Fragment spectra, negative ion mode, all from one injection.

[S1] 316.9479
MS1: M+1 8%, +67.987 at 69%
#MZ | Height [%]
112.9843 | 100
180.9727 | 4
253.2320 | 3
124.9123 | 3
Reads as inorganic or metal-containing ion. Confidence 0.65. tR 15.9 min. Collision energy 25.

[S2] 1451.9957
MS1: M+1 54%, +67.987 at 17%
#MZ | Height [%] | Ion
281.2486 | 100 | C18H33O2-
230.2645 | 33 | 
279.2315 | 31 | 
416.2246 | 29 | C21H38O4P2-•
152.9953 | 26 | C3H6O5P-
1026.0709 | 23 | C74H137-
751.3541 | 21 | 
112.0923 | 18 | 
C81H145O17P2-; most likely C81H146O17P2 as [M-H]-. No structure assigned. Confidence 0.72. tR 15.8 min. Collision energy 25.

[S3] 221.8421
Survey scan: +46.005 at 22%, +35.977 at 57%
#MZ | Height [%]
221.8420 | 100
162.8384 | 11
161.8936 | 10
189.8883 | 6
Reads as inorganic or metal-containing ion. Confidence 0.80. tR 15.7 min. Collision energy 25.

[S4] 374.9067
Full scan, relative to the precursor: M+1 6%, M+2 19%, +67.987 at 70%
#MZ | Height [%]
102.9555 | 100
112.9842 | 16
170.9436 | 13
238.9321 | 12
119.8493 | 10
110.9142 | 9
Probably not a sample metabolite as such: salt cluster ion, C5H5O10ClNa5-. Confidence 0.97. tR 15.8 min. Collision energy 25.

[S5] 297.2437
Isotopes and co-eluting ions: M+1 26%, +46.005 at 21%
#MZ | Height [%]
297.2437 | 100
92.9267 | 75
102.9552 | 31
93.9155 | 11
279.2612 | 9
Best ion formula, uncertain: C18H33O3-. Much of the strong signal is not assigned to this ion. tR 15.8 min. Collision energy 25.

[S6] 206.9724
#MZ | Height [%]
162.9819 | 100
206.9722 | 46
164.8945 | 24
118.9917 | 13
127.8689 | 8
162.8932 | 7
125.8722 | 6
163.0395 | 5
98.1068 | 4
Reads as inorganic or metal-containing ion. Confidence 0.80. tR 15.7 min. Collision energy 25.

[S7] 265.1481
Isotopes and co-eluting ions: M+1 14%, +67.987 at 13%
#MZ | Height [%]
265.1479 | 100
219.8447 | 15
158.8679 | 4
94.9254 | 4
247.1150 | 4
Reads as inorganic or metal-containing ion. This scan alone may not settle the call. Confidence 0.78. tR 15.7 min. Collision energy 25.

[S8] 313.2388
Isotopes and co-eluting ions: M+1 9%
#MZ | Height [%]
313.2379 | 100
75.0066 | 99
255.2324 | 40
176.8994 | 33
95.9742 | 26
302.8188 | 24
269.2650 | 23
Best ion formula, uncertain: C18H33O4-. Much of the strong signal is not assigned to this ion. tR 15.8 min. Collision energy 25.

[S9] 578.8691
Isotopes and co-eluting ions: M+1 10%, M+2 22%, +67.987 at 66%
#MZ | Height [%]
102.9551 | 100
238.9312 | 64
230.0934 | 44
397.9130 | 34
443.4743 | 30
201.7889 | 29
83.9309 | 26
Reads as inorganic or metal-containing ion. Confidence 0.65. tR 15.7 min. Collision energy 25.

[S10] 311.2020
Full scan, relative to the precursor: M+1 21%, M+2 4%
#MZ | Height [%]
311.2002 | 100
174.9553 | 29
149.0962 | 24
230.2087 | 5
Best ion formula, uncertain: C21H27O2-. This scan alone may not settle the call. tR 15.8 min. Collision energy 25.

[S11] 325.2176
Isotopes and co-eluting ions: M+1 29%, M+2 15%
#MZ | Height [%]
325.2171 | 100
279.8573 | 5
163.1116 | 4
The ion is C22H29O2-. This scan alone may not settle the call. tR 15.7 min. Collision energy 25.

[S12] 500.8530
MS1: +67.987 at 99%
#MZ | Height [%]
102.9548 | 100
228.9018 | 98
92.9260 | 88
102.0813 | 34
Reads as inorganic or metal-containing ion. This scan alone may not settle the call. Confidence 0.78. tR 15.7 min. Collision energy 25.

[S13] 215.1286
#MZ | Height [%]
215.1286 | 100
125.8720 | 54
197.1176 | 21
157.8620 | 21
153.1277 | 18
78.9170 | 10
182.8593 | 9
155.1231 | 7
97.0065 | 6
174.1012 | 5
C11H19O4-; most likely C11H20O4 as [M-H]-. No structure assigned. The spectrum may be mixed. tR 15.8 min. Collision energy 25.

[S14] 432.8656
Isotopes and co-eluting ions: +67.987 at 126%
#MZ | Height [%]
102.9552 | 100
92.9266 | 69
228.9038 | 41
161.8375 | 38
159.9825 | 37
Reads as inorganic or metal-containing ion. Confidence 0.65. tR 15.8 min. Collision energy 25.

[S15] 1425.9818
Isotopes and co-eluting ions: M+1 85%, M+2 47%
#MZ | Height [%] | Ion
281.2485 | 100 | C18H33O2-
279.2327 | 57 | C18H31O2-
152.9953 | 56 | C3H6O5P-
253.2177 | 56 | C16H29O2-
1153.1398 | 37 | 
853.9484 | 36 | 
1174.6692 | 32 | 
1029.9779 | 31 | C67H129O6-
359.3668 | 29 | 
499.7570 | 29 | 
367.1878 | 28 | 
C79H143O17P2-; most likely C79H144O17P2 as [M-H]-. No structure assigned. Confidence 0.72. tR 15.7 min. Collision energy 25.

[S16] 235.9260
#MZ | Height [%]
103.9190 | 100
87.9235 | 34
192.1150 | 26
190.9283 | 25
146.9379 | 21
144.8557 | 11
Reads as inorganic or metal-containing ion. Confidence 0.80. tR 15.8 min. Collision energy 25.

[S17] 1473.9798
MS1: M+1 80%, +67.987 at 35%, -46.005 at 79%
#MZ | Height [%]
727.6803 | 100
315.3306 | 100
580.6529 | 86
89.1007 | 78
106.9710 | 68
Best ion formula, uncertain: C81H144NaO17P2-. This ion alone may not settle the call. Much of the strong signal is not assigned to this ion. tR 15.7 min. Collision energy 25.

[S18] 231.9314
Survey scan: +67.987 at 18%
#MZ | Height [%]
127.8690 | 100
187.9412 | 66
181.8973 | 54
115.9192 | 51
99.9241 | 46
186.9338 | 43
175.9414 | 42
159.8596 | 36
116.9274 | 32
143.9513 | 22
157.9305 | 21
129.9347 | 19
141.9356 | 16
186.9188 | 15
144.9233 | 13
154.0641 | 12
Reads as inorganic or metal-containing ion. Confidence 0.80. tR 15.7 min. Collision energy 25.

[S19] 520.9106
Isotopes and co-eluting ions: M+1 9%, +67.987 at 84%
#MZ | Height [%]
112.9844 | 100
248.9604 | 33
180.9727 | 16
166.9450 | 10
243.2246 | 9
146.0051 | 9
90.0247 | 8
Reads as inorganic or metal-containing ion. Confidence 0.80. tR 15.7 min. Collision energy 25.

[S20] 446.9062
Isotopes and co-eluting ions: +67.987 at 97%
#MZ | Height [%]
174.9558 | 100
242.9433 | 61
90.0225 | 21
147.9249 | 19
Reads as inorganic or metal-containing ion. Confidence 0.65. tR 15.7 min. Collision energy 25.

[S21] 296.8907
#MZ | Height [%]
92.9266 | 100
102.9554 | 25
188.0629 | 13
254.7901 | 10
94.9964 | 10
Reads as inorganic or metal-containing ion. Confidence 0.65. The spectrum may be mixed. tR 15.8 min. Collision energy 25.

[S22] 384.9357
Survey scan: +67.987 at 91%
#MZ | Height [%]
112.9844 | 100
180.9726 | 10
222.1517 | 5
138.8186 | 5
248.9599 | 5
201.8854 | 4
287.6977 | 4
Probably not a sample metabolite as such: salt cluster ion, C6O6F9Na2-. Confidence 0.96. tR 15.8 min. Collision energy 25.

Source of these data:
Organism: Homo sapiens
Mass spectrometer: Thermo Q Exactive Orbitrap
This injection: blank or medium control
Extract: methanol-chloroform lipid extraction
Genotype: control shRNA (shNC)
Method: negative ion mode
Material: renal cancer cells
Medium: DMEM with 10% fetal bovine serum
Strain: RCC4
Data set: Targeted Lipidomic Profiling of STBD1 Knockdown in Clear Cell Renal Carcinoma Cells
